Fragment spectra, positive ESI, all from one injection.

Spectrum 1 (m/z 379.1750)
173.0961|60.2[C12H13O+] 185.0965|75.2[C13H13O+ loss of C7H14O6] 189.0907|62.8[C12H13O2+ loss of C8H14O5] 199.0756|65.2[C13H11O2+ loss of C7H16O5] 199.1109|65.7 213.0913|100.0[C14H13O2+ loss of C6H14O5] 213.1270|64.9[C15H17O+ loss of C5H10O6] 215.1063|68.5[C14H15O2+ loss of C6H12O5] 227.0700|57.9 227.1067|71.8[C15H15O2+ loss of C5H12O5] 231.1005|65.7 241.0851|80.9 241.1214|58.0 245.1176|64.4[C15H17O3+ loss of C5H10O4] 255.1373|60.6 259.0969|73.1[C15H15O4+ loss of C5H12O3] 273.1127|73.5[C16H17O4+ loss of C4H10O3] 283.1331|59.6[C18H19O3+ loss of C2H8O4] 287.0910|72.1 301.1076|69.0[C17H17O5+ loss of C3H10O2] 301.1443|81.5[C18H21O4+ loss of C2H6O3] 379.1775|73.3[precursor]
ID: Ion C20H27O7+, likely [M+H]+ of C20H26O7; structure open. Elutes at 340 s.
Ranked candidates for C20H26O7 [M+H]+: 0.08 Triptriolide, CC(C)C1(O)C(O)C2OC23C2(C)CCC4=C(COC4=O)C2CC2OC23C1O; 0.07 COC1C2OC(=O)C(C2C(C)C)C2C3OC3C3(CC(C(C)=O)C(=O)O3)C12C (in silico); 0.05 Abybetaomicin L, COC1C2C(O)C3OC45C(=C(O)C(C)CC(C)C(=O)C14)C(=O)OC25CC3C; 0.80 not listed

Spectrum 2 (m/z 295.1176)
105.0703|37.1[C8H9+ loss of C7H10O6] 119.0856|49.9[C9H11+ loss of C6H8O6] 133.1013|43.0[C10H13+ loss of C5H6O6] 135.0805|31.4[C9H11O+ loss of C6H8O5] 145.1010|34.5[C11H13+ loss of C4H6O6] 147.0804|73.2[C10H11O+ loss of C5H8O5] 149.0959|31.2[C10H13O+ loss of C5H6O5] 157.1011|31.2[C12H13+ loss of C3H6O6] 161.0597|48.7[C10H9O2+ loss of C5H10O4] 161.0960|76.2[C11H13O+ loss of C4H6O5] 175.0755|100.0[C11H11O2+ loss of C4H8O4] 175.1121|51.3[C12H15O+ loss of C3H4O5] 189.0909|92.1[C12H13O2+ loss of C3H6O4] 189.1276|42.4[C13H17O+ loss of C2H2O5] 193.0855|42.8[C11H13O3+ loss of C4H6O3] 203.0701|63.5[C12H11O3+ loss of C3H8O3] 203.1060|44.7[C13H15O2+ loss of C2H4O4] 207.1003|56.2 217.0861|70.7[C13H13O3+ loss of C2H6O3] 217.1223|58.3[C14H17O2+ loss of CH2O4] 235.0960|82.6[C13H15O4+ loss of C2H4O2] 295.1179|39.5[precursor]
ID: Ion C15H19O6+, likely [M+H]+ of C15H18O6; structure open. Elutes at 335 s.

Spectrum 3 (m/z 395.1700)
74.0970|83.1 109.0651|57.0[C7H9O+] 173.0965|81.5[C12H13O+] 187.0753|74.9[C12H11O2+] 201.0906|82.3[C13H13O2+ loss of C7H14O6] 211.1121|59.1[C15H15O+ loss of C5H12O7] 213.0914|63.4[C14H13O2+ loss of C6H14O6] 215.0708|56.5[C13H11O3+ loss of C7H16O5] 215.1069|80.0[C14H15O2+ loss of C6H12O6] 217.9051|55.5 229.0852|75.6 229.1234|78.7[C15H17O2+ loss of C5H10O6] 239.1078|57.1 243.1013|81.3[C15H15O3+ loss of C5H12O5] 243.1384|60.9[C16H19O2+ loss of C4H8O6] 257.0793|78.0 257.1150|100.0 271.0941|60.9 271.1303|65.5 285.1101|71.0 299.1258|72.8 317.1379|72.8[C18H21O5+ loss of C2H6O3]
ID: Ion C20H27O8+, likely [M+H]+ of C20H26O8; structure open. Elutes at 330 s.

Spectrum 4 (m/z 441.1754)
74.0971|100.0 95.0494|15.2[C6H7O+] 109.0650|13.0[C7H9O+] 147.0801|13.9[C10H11O+] 151.0758|13.3[C9H11O2+] 159.0806|13.6[C11H11O+] 173.0961|12.8[C12H13O+] 185.0958|13.3[C13H13O+] 187.1118|13.3[C13H15O+] 199.1117|12.7[C14H15O+] 201.0914|12.4[C13H13O2+] 215.1060|16.8 229.0868|14.0[C14H13O3+] 239.1058|12.4 243.1011|16.8[C15H15O3+ loss of C6H14O7] 257.1167|13.4[C16H17O3+ loss of C5H12O7] 271.0962|15.2 285.1123|19.9 289.1080|12.7[C16H17O5+ loss of C5H12O5] 303.1230|14.8[C17H19O5+ loss of C4H10O5] 331.1182|15.6[C18H19O6+ loss of C3H10O4] 441.1800|25.7[precursor]
ID: Tentative composition C21H29O10+. Elutes at 342 s.

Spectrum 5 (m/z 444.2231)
57.0706|10.2[C4H9+] 74.0970|100.0 195.1013|3.3 243.1017|3.2 264.1957|4.9[C16H26NO2+ loss of C5H8O7] 289.1065|3.4 303.1226|3.3 317.1013|4.2 317.1390|3.1 349.1273|3.2
ID: Tentative composition C21H34NO9+. Elutes at 307 s.

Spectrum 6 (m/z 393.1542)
83.0496|28.8[C5H7O+] 157.1010|28.9[C12H13+] 173.0958|31.2[C12H13O+] 185.0961|36.1[C13H13O+] 199.1120|30.9[C14H15O+ loss of C6H10O7] 201.0910|30.7[C13H13O2+ loss of C7H12O6] 213.0903|38.9 215.1076|27.4[C14H15O2+ loss of C6H10O6] 227.1066|50.0[C15H15O2+ loss of C5H10O6] 229.1231|28.1[C15H17O2+ loss of C5H8O6] 241.0858|30.0[C15H13O3+ loss of C5H12O5] 241.1226|32.0[C16H17O2+ loss of C4H8O6] 245.1151|31.6 255.1014|35.0[C16H15O3+ loss of C4H10O5] 259.0963|39.4[C15H15O4+ loss of C5H10O4] 269.1169|39.3[C17H17O3+ loss of C3H8O5] 273.1125|40.9[C16H17O4+ loss of C4H8O4] 283.0966|31.2[C17H15O4+ loss of C3H10O4] 287.1280|38.9[C17H19O4+ loss of C3H6O4] 301.1079|33.5[C17H17O5+ loss of C3H8O3] 315.1228|45.0[C18H19O5+ loss of C2H6O3] 393.1535|100.0[precursor]
ID: Ion C20H25O8+, likely [M+H]+ of C20H24O8; structure open. Elutes at 337 s.

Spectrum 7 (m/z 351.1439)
143.0856|45.0[C11H11+] 157.1013|40.7[C12H13+ loss of C6H10O7] 159.0807|46.2[C11H11O+ loss of C7H12O6] 173.0958|45.6[C12H13O+ loss of C6H10O6] 175.0750|47.7[C11H11O2+ loss of C7H12O5] 185.0967|61.5[C13H13O+ loss of C5H10O6] 187.1115|41.0[C13H15O+ loss of C5H8O6] 189.0910|55.6[C12H13O2+ loss of C6H10O5] 199.0756|42.8[C13H11O2+ loss of C5H12O5] 199.1118|53.8[C14H15O+ loss of C4H8O6] 203.1062|51.6[C13H15O2+ loss of C5H8O5] 213.0911|71.2[C14H13O2+ loss of C4H10O5] 217.0851|63.2 217.1220|45.9[C14H17O2+ loss of C4H6O5] 227.1070|57.5[C15H15O2+ loss of C3H8O5] 231.0648|46.1[C13H11O4+ loss of C5H12O3] 231.1009|71.3 245.1177|67.6[C15H17O3+ loss of C3H6O4] 259.0968|56.6[C15H15O4+ loss of C3H8O3] 273.1125|72.6[C16H17O4+ loss of C2H6O3] 291.1245|57.7 351.1424|100.0[precursor]
ID: Ion C18H23O7+, likely [M+H]+ of C18H22O7; structure open. Elutes at 318 s.

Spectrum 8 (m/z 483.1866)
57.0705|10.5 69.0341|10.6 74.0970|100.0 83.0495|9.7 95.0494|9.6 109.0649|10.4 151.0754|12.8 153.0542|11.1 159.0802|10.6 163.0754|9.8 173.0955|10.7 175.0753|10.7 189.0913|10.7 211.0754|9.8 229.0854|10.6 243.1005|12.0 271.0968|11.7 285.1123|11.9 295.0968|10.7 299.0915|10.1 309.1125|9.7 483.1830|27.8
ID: Neutral losses: C12H20O10 to 159.0802. Low-mass fragments fit 159.0802 C11H11O+, 109.0649 C7H9O+, 95.0494 C6H7O+, 83.0495 C5H7O+, 74.0970 C4H12N+, 69.0341 C4H5O+, 57.0705 C4H9+. Elutes at 339 s.

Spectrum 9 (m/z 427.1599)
74.0970|100.0 83.0496|19.0[C5H7O+] 95.0493|21.4[C6H7O+] 109.0650|19.5[C7H9O+] 135.0802|22.1[C9H11O+] 147.0802|17.7[C10H11O+] 151.0752|18.8[C9H11O2+] 163.0748|19.0[C10H11O2+] 173.0960|17.9[C12H13O+] 187.0752|21.4[C12H11O2+] 199.1116|19.1[C14H15O+] 201.0914|32.3[C13H13O2+] 227.1060|20.7 229.0849|25.0 243.1014|22.7[C15H15O3+ loss of C5H12O7] 257.0797|19.3 261.1122|21.9[C15H17O4+ loss of C5H10O6] 271.0960|24.2 275.0913|18.8[C15H15O5+ loss of C5H12O5] 289.1063|39.3 317.1021|24.5[C17H17O6+ loss of C3H10O4] 427.1547|28.7
ID: Tentative composition C20H27O10+. Elutes at 338 s.

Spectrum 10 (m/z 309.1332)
119.0858|35.8[C9H11+ loss of C7H10O6] 133.1010|35.1[C10H13+ loss of C6H8O6] 143.0859|36.8[C11H11+ loss of C5H10O6] 147.0802|43.0[C10H11O+ loss of C6H10O5] 157.1013|40.0[C12H13+ loss of C4H8O6] 159.1166|35.8[C12H15+ loss of C4H6O6] 161.0599|36.5[C10H9O2+ loss of C6H12O4] 161.0963|57.7[C11H13O+ loss of C5H8O5] 171.0799|35.3[C12H11O+ loss of C4H10O5] 173.0959|42.9[C12H13O+ loss of C4H8O5] 175.0755|61.4[C11H11O2+ loss of C5H10O4] 175.1120|42.7[C12H15O+ loss of C4H6O5] 185.0966|36.9[C13H13O+ loss of C3H8O5] 189.0544|48.5[C11H9O3+ loss of C5H12O3] 189.0911|100.0[C12H13O2+ loss of C4H8O4] 203.0703|45.5[C12H11O3+ loss of C4H10O3] 203.1063|88.5[C13H15O2+ loss of C3H6O4] 217.0855|68.1[C13H13O3+ loss of C3H8O3] 231.1022|76.0[C14H15O3+ loss of C2H6O3] 235.0943|40.6 249.1120|58.7[C14H17O4+ loss of C2H4O2] 309.1343|50.2[precursor]
ID: Ion C16H21O6+, likely [M+H]+ of C16H20O6; structure open. Elutes at 304 s.

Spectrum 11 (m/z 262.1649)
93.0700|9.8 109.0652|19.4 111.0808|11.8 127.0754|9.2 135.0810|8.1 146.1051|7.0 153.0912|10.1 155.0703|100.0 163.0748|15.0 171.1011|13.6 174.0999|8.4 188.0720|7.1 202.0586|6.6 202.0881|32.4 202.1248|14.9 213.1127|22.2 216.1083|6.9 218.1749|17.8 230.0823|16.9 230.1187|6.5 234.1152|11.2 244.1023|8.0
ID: Tentative composition C12H24NO5+. This spectrum alone may not be enough to confirm it. Elutes at 340 s.

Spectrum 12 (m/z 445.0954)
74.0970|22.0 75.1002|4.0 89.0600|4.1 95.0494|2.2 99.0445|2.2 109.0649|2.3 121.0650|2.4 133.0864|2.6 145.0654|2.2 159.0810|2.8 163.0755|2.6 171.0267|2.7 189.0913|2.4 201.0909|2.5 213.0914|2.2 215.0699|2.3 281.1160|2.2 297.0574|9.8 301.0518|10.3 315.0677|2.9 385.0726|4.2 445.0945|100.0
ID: The ion is C16H22NaO13+. Another ion of the same compound would help confirm this. Elutes at 305 s.

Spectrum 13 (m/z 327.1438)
119.0856|41.7[C9H11+] 133.1014|33.8[C10H13+ loss of C6H10O7] 135.0804|32.2[C9H11O+ loss of C7H12O6] 147.0438|32.9[C9H7O2+ loss of C7H16O5] 147.0806|56.4[C10H11O+ loss of C6H12O6] 149.0593|33.9[C9H9O2+ loss of C7H14O5] 161.0603|36.5[C10H9O2+ loss of C6H14O5] 161.0960|58.8[C11H13O+ loss of C5H10O6] 173.0960|38.2[C12H13O+ loss of C4H10O6] 175.0752|80.1[C11H11O2+ loss of C5H12O5] 189.0912|100.0[C12H13O2+ loss of C4H10O5] 193.0850|53.3 203.0705|40.0 203.1062|43.3[C13H15O2+ loss of C3H8O5] 207.0657|42.1[C11H11O4+ loss of C5H12O3] 207.0997|65.0 217.0856|77.4[C13H13O3+ loss of C3H10O4] 221.1151|39.0 231.1017|43.8[C14H15O3+ loss of C2H8O4] 235.0947|63.3 249.1121|55.7[C14H17O4+ loss of C2H6O3] 277.1080|38.7[C15H17O5+ loss of CH6O2]
ID: Ion C16H23O7+, likely [M+H]+ of C16H22O7; structure open. Elutes at 332 s.

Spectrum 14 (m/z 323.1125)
149.0598|27.1[C9H9O2+ loss of C7H10O5] 157.1012|24.5[C12H13+ loss of C4H6O7] 175.0393|21.1[C10H7O3+ loss of C6H12O4] 175.0753|30.8[C11H11O2+ loss of C5H8O5] 175.1119|22.9[C12H15O+ loss of C4H4O6] 185.0963|26.0[C13H13O+ loss of C3H6O6] 189.0547|24.4[C11H9O3+ loss of C5H10O4] 189.0908|33.7[C12H13O2+ loss of C4H6O5] 203.0706|35.4[C12H11O3+ loss of C4H8O4] 203.1063|39.2[C13H15O2+ loss of C3H4O5] 217.0497|64.4[C12H9O4+ loss of C4H10O3] 217.0854|32.0[C13H13O3+ loss of C3H6O4] 217.1220|33.7[C14H17O2+ loss of C2H2O5] 231.0637|30.1 231.1015|26.3[C14H15O3+ loss of C2H4O4] 235.0598|57.0[C12H11O5+ loss of C4H8O2] 245.0810|22.7[C14H13O4+ loss of C2H6O3] 245.1174|32.1[C15H17O3+ loss of CH2O4] 259.0601|100.0[C14H11O5+ loss of C2H8O2] 263.0923|20.9[C14H15O5+ loss of C2H4O2] 277.0708|63.4[C14H13O6+ loss of C2H6O] 291.0878|32.8
ID: Ion C16H19O7+, likely [M+H]+ of C16H18O7; structure open. Elutes at 334 s.

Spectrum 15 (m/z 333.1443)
136.0755|4.0 157.1015|4.3[C12H13+ loss of C5H8N2O5] 160.1121|8.8[C11H14N+ loss of C6H7NO5] 171.1165|4.1[C13H15+ loss of C4H6N2O5] 185.0965|6.0[C13H13O+ loss of C4H8N2O4] 188.1070|12.6[C12H14NO+ loss of C5H7NO4] 199.0760|4.2[C13H11O2+ loss of C4H10N2O3] 199.1117|5.6[C14H15O+ loss of C3H6N2O4] 213.0914|7.2[C14H13O2+ loss of C3H8N2O3] 213.1266|4.5 216.1018|13.1[C13H14NO2+ loss of C4H7NO3] 227.1065|6.6[C15H15O2+ loss of C2H6N2O3] 228.1017|11.7[C14H14NO2+ loss of C3H7NO3] 230.1177|4.7[C14H16NO2+ loss of C3H5NO3] 231.1008|3.8 241.1222|4.4[C16H17O2+ loss of CH4N2O3] 245.1178|5.1[C15H17O3+ loss of C2H4N2O2] 255.1023|5.1[C16H15O3+ loss of CH6N2O2] 258.1156|4.4 259.1017|3.9 273.1217|24.4 301.1180|100.0[C16H17N2O4+ loss of CH4O]
ID: Ion C17H21N2O5+, likely [M+H]+ of C17H20N2O5; structure open. Elutes at 341 s.

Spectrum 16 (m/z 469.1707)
74.0971|100.0 83.0497|15.1[C5H7O+] 95.0498|12.0[C6H7O+] 119.0857|13.2[C9H11+] 125.0602|13.0[C7H9O2+] 135.0805|12.7[C9H11O+] 149.0960|12.3[C10H13O+] 177.0919|12.7[C11H13O2+] 199.1122|11.7[C14H15O+] 201.0907|11.9[C13H13O2+] 211.0760|11.7[C14H11O2+] 213.0917|12.1[C14H13O2+] 229.0492|11.9[C13H9O4+] 229.0858|17.9[C14H13O3+] 239.1083|11.8 253.0855|12.3[C16H13O3+] 255.1009|13.1 257.0816|12.9[C15H13O4+] 285.1136|16.1 331.1176|16.1[C18H19O6+ loss of C4H10O5] 359.1141|13.0[C19H19O7+ loss of C3H10O4] 469.1717|28.0[precursor]
ID: Tentative composition C22H29O11+. Elutes at 313 s.

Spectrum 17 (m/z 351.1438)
157.1013|50.7[C12H13+ loss of C6H10O7] 159.0802|44.2[C11H11O+ loss of C7H12O6] 161.0964|44.8[C11H13O+ loss of C7H10O6] 171.0804|44.5[C12H11O+ loss of C6H12O6] 173.0961|49.0[C12H13O+ loss of C6H10O6] 175.0760|45.1[C11H11O2+ loss of C7H12O5] 185.0963|72.8[C13H13O+ loss of C5H10O6] 189.0908|57.7[C12H13O2+ loss of C6H10O5] 199.1117|44.1[C14H15O+ loss of C4H8O6] 203.0703|42.8[C12H11O3+ loss of C6H12O4] 203.1067|62.7[C13H15O2+ loss of C5H8O5] 213.0911|76.1[C14H13O2+ loss of C4H10O5] 217.0860|58.7[C13H13O3+ loss of C5H10O4] 217.1217|50.2[C14H17O2+ loss of C4H6O5] 227.1066|46.9[C15H15O2+ loss of C3H8O5] 231.1013|84.5[C14H15O3+ loss of C4H8O4] 245.1162|71.7 259.0969|59.1[C15H15O4+ loss of C3H8O3] 259.1329|44.4[C16H19O3+ loss of C2H4O4] 273.1120|59.9[C16H17O4+ loss of C2H6O3] 291.1228|64.3[C16H19O5+ loss of C2H4O2] 351.1425|100.0[precursor]
ID: Ion C18H23O7+, likely [M+H]+ of C18H22O7; structure open. Elutes at 338 s.

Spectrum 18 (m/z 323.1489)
147.0807|44.9[C10H11O+ loss of C7H12O5] 157.1014|58.4[C12H13+ loss of C5H10O6] 159.0805|41.9[C11H11O+ loss of C6H12O5] 161.0961|50.3[C11H13O+ loss of C6H10O5] 173.0966|40.8[C12H13O+ loss of C5H10O5] 175.0753|65.1[C11H11O2+ loss of C6H12O4] 175.1120|57.2[C12H15O+ loss of C5H8O5] 185.0963|59.2[C13H13O+ loss of C4H10O5] 189.0912|81.6[C12H13O2+ loss of C5H10O4] 203.0708|65.0[C12H11O3+ loss of C5H12O3] 203.1064|83.0[C13H15O2+ loss of C4H8O4] 217.0859|65.2[C13H13O3+ loss of C4H10O3] 217.1218|66.4[C14H17O2+ loss of C3H6O4] 231.0654|41.5 231.1013|68.5[C14H15O3+ loss of C3H8O3] 245.0817|40.4[C14H13O4+ loss of C3H10O2] 245.1177|81.8[C15H17O3+ loss of C2H6O3] 249.0334|62.5 263.0495|100.0 263.0919|41.4[C14H15O5+ loss of C3H8O] 263.1289|51.8[C15H19O4+ loss of C2H4O2] 323.1481|42.6[precursor]
ID: Ion C17H23O6+, likely [M+H]+ of C17H22O6; structure open. Elutes at 342 s.

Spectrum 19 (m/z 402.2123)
55.0549|3.4 57.0706|10.2[C4H9+] 74.0970|100.0 93.0704|4.4[C7H9+] 107.0494|11.0[C7H7O+] 107.0858|3.3 119.0857|3.9 121.1012|3.4 149.0961|8.5[C10H13O+] 157.1011|3.3 203.1068|3.9 219.1011|3.7 233.0800|3.7 247.0969|4.2 261.1128|3.6 275.0910|4.0 279.1234|3.3 307.1169|5.6 325.1277|4.1[C16H21O7+ loss of C3H11NO] 335.1124|3.7 339.1442|3.5 353.1208|3.3
ID: Tentative composition C19H32NO8+. Elutes at 328 s.

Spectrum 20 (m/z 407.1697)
74.0969|100.0 157.1012|61.7[C12H13+] 173.0959|61.8[C12H13O+] 175.0751|58.3[C11H11O2+] 185.0952|63.9 197.0968|71.9[C14H13O+] 199.0758|71.9[C13H11O2+] 199.1126|60.1[C14H15O+] 213.0908|78.1[C14H13O2+ loss of C7H14O6] 217.7948|77.3 227.1065|95.9[C15H15O2+ loss of C6H12O6] 241.0860|65.5[C15H13O3+ loss of C6H14O5] 241.1234|74.1[C16H17O2+ loss of C5H10O6] 255.1024|71.8[C16H15O3+ loss of C5H12O5] 269.0813|63.2 269.1171|86.7[C17H17O3+ loss of C4H10O5] 273.1137|59.0 283.1329|75.7[C18H19O3+ loss of C3H8O5] 301.1088|65.1 311.1307|76.1 315.1247|73.3 329.1400|60.8
ID: Ion C21H27O8+, likely [M+H]+ of C21H26O8; structure open. Elutes at 303 s.

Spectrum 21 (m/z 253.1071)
105.0704|43.8[C8H9+ loss of C5H8O5] 119.0859|41.7[C9H11+ loss of C4H6O5] 121.0652|20.7[C8H9O+ loss of C5H8O4] 133.0649|61.3[C9H9O+ loss of C4H8O4] 133.1014|27.6[C10H13+ loss of C3H4O5] 135.0807|22.7[C9H11O+ loss of C4H6O4] 137.0597|21.7[C8H9O2+ loss of C5H8O3] 147.0805|58.3[C10H11O+ loss of C3H6O4] 149.0959|25.1[C10H13O+ loss of C3H4O4] 151.0756|54.5[C9H11O2+ loss of C4H6O3] 161.0594|45.0[C10H9O2+ loss of C3H8O3] 165.0561|24.5 165.0911|48.8[C10H13O2+ loss of C3H4O3] 175.0754|48.1[C11H11O2+ loss of C2H6O3] 175.1120|24.8[C12H15O+ loss of CH2O4] 179.0702|53.3[C10H11O3+ loss of C3H6O2] 179.1061|20.4[C11H15O2+ loss of C2H2O3] 193.0500|28.9[C10H9O4+ loss of C3H8O] 193.0852|100.0 207.1004|26.7 221.0794|38.5 253.1093|38.9[precursor]
ID: The ion is C13H17O5+. Elutes at 311 s.

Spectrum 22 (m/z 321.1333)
119.0858|51.4[C9H11+] 131.0858|42.1[C10H11+ loss of C7H10O6] 145.0650|40.9[C10H9O+ loss of C7H12O5] 145.1015|54.2[C11H13+ loss of C6H8O6] 157.1013|48.1[C12H13+ loss of C5H8O6] 159.0808|63.0[C11H11O+ loss of C6H10O5] 171.1166|42.0[C13H15+ loss of C4H6O6] 173.0962|79.6[C12H13O+ loss of C5H8O5] 187.0758|59.1[C12H11O2+ loss of C5H10O4] 187.1120|68.2[C13H15O+ loss of C4H6O5] 201.0556|42.2[C12H9O3+ loss of C5H12O3] 201.0907|100.0[C13H13O2+ loss of C4H8O4] 215.0706|43.2[C13H11O3+ loss of C4H10O3] 215.1067|92.7[C14H15O2+ loss of C3H6O4] 229.0851|54.5 229.1214|44.1 233.1167|44.5[C14H17O3+ loss of C3H4O3] 243.1017|70.8[C15H15O3+ loss of C2H6O3] 261.0762|48.7[C14H13O5+ loss of C3H8O] 261.1141|82.0 289.1116|40.1 321.1344|99.7[precursor]
ID: Ion C17H21O6+, likely [M+H]+ of C17H20O6; structure open. Elutes at 309 s.

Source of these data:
Source given for the study: environmental samples
MS platform: Q Exactive HF
Study design: Non-targeted LC-MS/MS of dissolved organic matter from kelp forest seawater (solid phase extracts) and of algal extracts from two sites. Water was sampled at benthos and mid-water positions along a series of numbered positions.
Preparation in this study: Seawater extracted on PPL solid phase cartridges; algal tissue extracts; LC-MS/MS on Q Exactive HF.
Extract: PPL solid phase extraction
Material: seawater dissolved organic matter
Setting: kelp forest site 1
Water position: Mid_water
Dataset: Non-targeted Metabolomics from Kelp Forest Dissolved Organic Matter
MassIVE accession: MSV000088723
